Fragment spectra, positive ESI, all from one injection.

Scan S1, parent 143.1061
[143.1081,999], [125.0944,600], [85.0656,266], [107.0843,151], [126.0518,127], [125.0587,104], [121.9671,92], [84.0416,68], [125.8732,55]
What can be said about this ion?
Neutral losses: 2 H2O to 107.0843. Small ions: 85.0656 C5H9O+. RT = 100 s

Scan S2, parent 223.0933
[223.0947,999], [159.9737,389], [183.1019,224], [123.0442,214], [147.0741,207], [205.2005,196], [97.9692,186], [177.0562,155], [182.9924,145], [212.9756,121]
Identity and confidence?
Tentative composition C10H16NaO4+. This scan alone may not settle the call. RT = 101 s

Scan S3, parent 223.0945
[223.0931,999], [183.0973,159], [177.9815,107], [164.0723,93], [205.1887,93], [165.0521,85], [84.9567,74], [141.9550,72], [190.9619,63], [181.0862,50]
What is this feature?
Tentative composition C10H16NaO4+. This scan alone may not settle the call. RT = 102 s

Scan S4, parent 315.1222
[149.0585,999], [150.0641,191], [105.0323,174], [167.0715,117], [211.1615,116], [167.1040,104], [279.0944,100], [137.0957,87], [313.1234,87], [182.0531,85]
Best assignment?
Tentatively Diethylene glycol dibenzoate, O=C(OCCOCCOC(=O)c1ccccc1)c1ccccc1 (C18H18O5, [M+H]+). This scan alone may not settle the call. RT = 103 s.
Candidates for C18H18O5 [M+H]+, with the chance of each: 0.65 Diethylene glycol dibenzoate, O=C(OCCOCCOC(=O)c1ccccc1)c1ccccc1; 0.35 other

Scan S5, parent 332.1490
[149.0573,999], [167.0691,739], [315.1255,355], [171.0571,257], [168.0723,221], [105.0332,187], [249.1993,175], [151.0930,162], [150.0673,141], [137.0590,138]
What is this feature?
Assigned ions: 167.0691 C9H11O3+, 137.0590 C8H9O2+, 105.0332 C7H5O+. Tentative composition C18H22NO5+. Some main peaks are unassigned, so the spectrum may be mixed. RT = 108 s

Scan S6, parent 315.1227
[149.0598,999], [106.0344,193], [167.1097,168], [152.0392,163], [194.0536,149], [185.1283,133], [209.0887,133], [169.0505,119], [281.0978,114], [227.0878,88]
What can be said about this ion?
Tentatively Diethylene glycol dibenzoate, O=C(OCCOCCOC(=O)c1ccccc1)c1ccccc1 (C18H18O5, [M+H]+). This scan alone may not settle the call. RT = 109 s.
Candidates for C18H18O5 [M+H]+, with the chance of each: 0.67 Diethylene glycol dibenzoate, O=C(OCCOCCOC(=O)c1ccccc1)c1ccccc1; 0.03 2-[2-(2-benzoyloxyethoxy)ethyl]benzoic acid, O=C(OCCOCCc1ccccc1C(=O)O)c1ccccc1; 0.30 other

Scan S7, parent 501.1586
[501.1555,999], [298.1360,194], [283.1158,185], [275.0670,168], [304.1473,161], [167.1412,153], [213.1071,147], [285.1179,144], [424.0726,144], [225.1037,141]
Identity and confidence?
Tentative composition C20H30NaO13+. This ion alone may not settle the call. RT = 111 s

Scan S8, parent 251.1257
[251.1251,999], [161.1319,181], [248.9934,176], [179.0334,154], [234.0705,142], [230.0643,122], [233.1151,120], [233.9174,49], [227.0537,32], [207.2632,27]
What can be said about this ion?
Neutral losses: H2O to 233.1151. Tentative composition C12H20NaO4+. This scan alone may not settle the call. RT = 111 s

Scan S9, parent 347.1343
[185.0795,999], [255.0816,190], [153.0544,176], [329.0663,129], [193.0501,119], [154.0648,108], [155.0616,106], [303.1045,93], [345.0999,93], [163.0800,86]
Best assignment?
Assigned ions: 303.1045 C13H19O8+, 185.0795 C9H13O4+, 153.0544 C8H9O3+. Tentative composition C15H23O9+. RT = 111 s.
Candidates for C15H22O9 [M+H]+, with the chance of each: 0.17 COc1cc(COC2OC(CO)C(O)C(O)C2O)cc(OC)c1O; 0.83 other

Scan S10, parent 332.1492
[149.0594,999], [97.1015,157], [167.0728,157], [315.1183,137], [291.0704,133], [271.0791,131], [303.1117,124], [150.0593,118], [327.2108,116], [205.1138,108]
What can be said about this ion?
Assigned ions: 149.0594 C9H9O2+, 97.1015 C7H13+. Tentative composition C18H22NO5+. RT = 112 s

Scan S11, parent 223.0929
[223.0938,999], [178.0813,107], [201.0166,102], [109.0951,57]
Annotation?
Tentative composition C10H16NaO4+. This scan alone may not settle the call. RT = 112 s

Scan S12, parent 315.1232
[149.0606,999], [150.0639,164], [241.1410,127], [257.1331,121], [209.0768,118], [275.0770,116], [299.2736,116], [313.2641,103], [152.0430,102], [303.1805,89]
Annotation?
[M+H]+ of C18H18O5, probably Diethylene glycol dibenzoate, O=C(OCCOCCOC(=O)c1ccccc1)c1ccccc1. This scan alone may not settle the call. RT = 112 s.
Candidates for C18H18O5 [M+H]+, with the chance of each: 0.75 Diethylene glycol dibenzoate, O=C(OCCOCCOC(=O)c1ccccc1)c1ccccc1; 0.25 other

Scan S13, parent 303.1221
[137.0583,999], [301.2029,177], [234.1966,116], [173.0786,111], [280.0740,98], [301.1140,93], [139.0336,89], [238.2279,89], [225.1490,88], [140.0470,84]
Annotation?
Ion C17H19O5+, likely [M+H]+ of C17H18O5; structure open. This scan alone may not settle the call. RT = 113 s

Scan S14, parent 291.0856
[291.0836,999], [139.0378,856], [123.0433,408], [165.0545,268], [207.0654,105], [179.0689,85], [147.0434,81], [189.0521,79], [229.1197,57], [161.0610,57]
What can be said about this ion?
[M+H]+ of C15H14O6; a weak lead is epicatechin, Oc1cc(O)c2c(c1)OC(c1ccc(O)c(O)c1)C(O)C2 or something close to it. This scan alone may not settle the call. RT = 113 s.
Candidates for C15H14O6 [M+H]+, with the chance of each: 0.31 epicatechin, Oc1cc(O)c2c(c1)OC(c1ccc(O)c(O)c1)C(O)C2; 0.04 2-(2,3-dihydroxyphenyl)-3,4-dihydro-2H-chromene-3,5,7-triol, Oc1cc(O)c2c(c1)OC(c1cccc(O)c1O)C(O)C2; 0.65 other

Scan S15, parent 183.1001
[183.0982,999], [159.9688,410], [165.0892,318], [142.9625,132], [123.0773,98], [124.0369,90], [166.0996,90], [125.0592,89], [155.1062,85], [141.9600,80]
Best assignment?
Neutral losses: H2O to 165.0892, CO to 155.1062. RT = 113 s

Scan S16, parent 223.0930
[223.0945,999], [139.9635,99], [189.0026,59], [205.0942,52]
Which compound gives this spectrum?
Tentative composition C10H16NaO4+. This scan alone may not settle the call. RT = 113 s

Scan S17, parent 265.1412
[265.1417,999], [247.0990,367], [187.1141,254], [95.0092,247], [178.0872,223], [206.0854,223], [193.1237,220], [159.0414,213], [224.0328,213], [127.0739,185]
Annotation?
Tentative composition C15H21O4+. This scan alone may not settle the call. Some main peaks are unassigned, so the spectrum may be mixed. RT = 114 s

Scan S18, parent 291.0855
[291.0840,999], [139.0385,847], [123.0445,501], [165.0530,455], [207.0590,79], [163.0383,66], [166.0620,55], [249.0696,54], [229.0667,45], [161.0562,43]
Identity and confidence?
Main product ions: 163.0383 C9H7O3+, 139.0385 C7H7O3+, 123.0445 C7H7O2+. [M+H]+ of C15H14O6, probably epicatechin, Oc1cc(O)c2c(c1)OC(c1ccc(O)c(O)c1)C(O)C2. Class: Flavonoids. RT = 115 s.
Candidates for C15H14O6 [M+H]+, with the chance of each: 0.81 epicatechin, Oc1cc(O)c2c(c1)OC(c1ccc(O)c(O)c1)C(O)C2; 0.19 other

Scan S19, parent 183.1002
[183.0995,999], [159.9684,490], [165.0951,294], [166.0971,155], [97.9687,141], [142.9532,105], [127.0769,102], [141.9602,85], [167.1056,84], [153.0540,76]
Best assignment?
Ion formula C10H15O3+; adduct and structure open. This scan alone may not settle the call. Some main peaks are unassigned, so the spectrum may be mixed. RT = 115 s

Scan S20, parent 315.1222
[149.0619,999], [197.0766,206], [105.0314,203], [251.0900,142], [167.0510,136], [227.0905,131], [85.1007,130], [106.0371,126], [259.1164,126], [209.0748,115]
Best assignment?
Fragments: 251.0900 C13H15O5+, 227.0905 C11H15O5+, 85.1007 C6H13+. Tentative composition C18H19O5+. Some main peaks are unassigned, so the spectrum may be mixed. RT = 115 s

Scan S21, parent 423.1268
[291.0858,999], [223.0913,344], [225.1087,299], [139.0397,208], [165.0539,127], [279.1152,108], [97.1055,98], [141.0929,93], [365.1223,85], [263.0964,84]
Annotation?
Neutral losses: C5H8O4 to 291.0858. Fragments: 291.0858 C15H15O6+, 139.0397 C7H7O3+. [M+H]+ of C20H22O10; probably OCC1OC(Oc2cc(O)c3c(c2)OC(c2ccc(O)c(O)c2)C(O)C3)C(O)C1O or a near isomer. RT = 117 s.
Candidates for C20H22O10 [M+H]+, with the chance of each: 0.30 Oc1ccc(C2Oc3cc(OC4OCC(O)C(O)C4O)cc(O)c3CC2O)cc1O; 0.21 OCC1OC(Oc2cc(O)c3c(c2)OC(c2ccc(O)c(O)c2)C(O)C3)C(O)C1O; 0.49 other

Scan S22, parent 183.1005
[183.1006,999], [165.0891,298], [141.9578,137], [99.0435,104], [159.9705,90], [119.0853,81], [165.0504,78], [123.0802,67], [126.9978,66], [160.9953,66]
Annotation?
Neutral losses: H2O to 165.0891, C2H4O2 to 123.0802, CH2O2 + H2O to 119.0853. Fragments: 123.0802 C8H11O+, 119.0853 C9H11+, 99.0435 C5H7O2+. Tentative composition C10H15O3+. RT = 118 s

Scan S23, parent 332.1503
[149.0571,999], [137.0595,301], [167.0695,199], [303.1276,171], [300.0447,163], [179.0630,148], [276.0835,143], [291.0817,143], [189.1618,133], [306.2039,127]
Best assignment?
Ion formula C18H22NO5+; adduct and structure open. This scan alone may not settle the call. Some main peaks are unassigned, so the spectrum may be mixed. RT = 119 s

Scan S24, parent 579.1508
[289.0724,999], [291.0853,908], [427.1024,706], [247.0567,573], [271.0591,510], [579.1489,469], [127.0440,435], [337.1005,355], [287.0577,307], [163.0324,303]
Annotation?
Tentative composition C30H27O12+. This scan alone may not settle the call. RT = 120 s.
Candidates for C30H26O12 [M+H]+, with the chance of each: 0.10 Oc1ccc(C2Oc3c(c(O)cc(O)c3-c3c(O)cc(O)c4c3OC(c3ccc(O)c(O)c3)C(O)C4)CC2O)cc1O; 0.04 fisetinidol-(4alpha,6)-gallocatechin, Oc1ccc2c(c1)OC(c1ccc(O)c(O)c1)C(O)C2c1c(O)cc2c(c1O)CC(O)C(c1cc(O)c(O)c(O)c1)O2; 0.03 Oc1ccc(C2Oc3cc(O)c(-c4c(O)cc(O)c5c4OC(c4ccc(O)c(O)c4)C(O)C5)c(O)c3CC2O)cc1O; 0.83 other

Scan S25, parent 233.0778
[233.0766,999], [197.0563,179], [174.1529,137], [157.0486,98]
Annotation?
Neutral losses: 2 H2O to 197.0563. Tentative composition C11H14NaO4+. RT = 121 s

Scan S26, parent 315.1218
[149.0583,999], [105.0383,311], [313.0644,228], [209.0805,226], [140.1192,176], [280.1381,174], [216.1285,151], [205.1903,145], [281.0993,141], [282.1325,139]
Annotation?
Fragment formulas: 209.0805 C11H13O4+, 149.0583 C9H9O2+. Tentatively Diethylene glycol dibenzoate, O=C(OCCOCCOC(=O)c1ccccc1)c1ccccc1 (C18H18O5, [M+H]+). Some main peaks are unassigned, so the spectrum may be mixed. RT = 121 s

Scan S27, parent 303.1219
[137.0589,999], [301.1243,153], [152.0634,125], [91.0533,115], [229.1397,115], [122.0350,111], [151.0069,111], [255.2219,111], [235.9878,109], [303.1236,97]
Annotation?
Fragment formulas: 137.0589 C8H9O2+, 91.0533 C7H7+. Tentative composition C17H19O5+. RT = 124 s

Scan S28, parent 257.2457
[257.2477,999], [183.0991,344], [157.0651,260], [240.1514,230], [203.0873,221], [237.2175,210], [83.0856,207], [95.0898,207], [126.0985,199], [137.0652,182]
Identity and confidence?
Tentative composition C16H33O2+. This scan alone may not settle the call. Some main peaks are unassigned, so the spectrum may be mixed. RT = 124 s

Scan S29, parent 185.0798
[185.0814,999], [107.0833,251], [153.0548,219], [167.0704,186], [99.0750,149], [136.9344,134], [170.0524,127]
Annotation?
Neutral losses: H2O to 167.0704, CH4O to 153.0548. Ion formula C9H13O4+; adduct and structure open. This scan alone may not settle the call. RT = 125 s

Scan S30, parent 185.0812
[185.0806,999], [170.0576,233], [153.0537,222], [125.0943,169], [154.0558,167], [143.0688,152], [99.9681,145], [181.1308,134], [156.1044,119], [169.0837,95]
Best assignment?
Ion formula C9H13O4+; adduct and structure open. This scan alone may not settle the call. RT = 127 s

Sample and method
Organism: Homo sapiens
Mass spectrometer: maXis
Preparation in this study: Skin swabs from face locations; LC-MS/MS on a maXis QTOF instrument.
Treatment: Colgate facial cleanser
Time: day 1, 8 hours after first use
Material: facial skin swab
Title: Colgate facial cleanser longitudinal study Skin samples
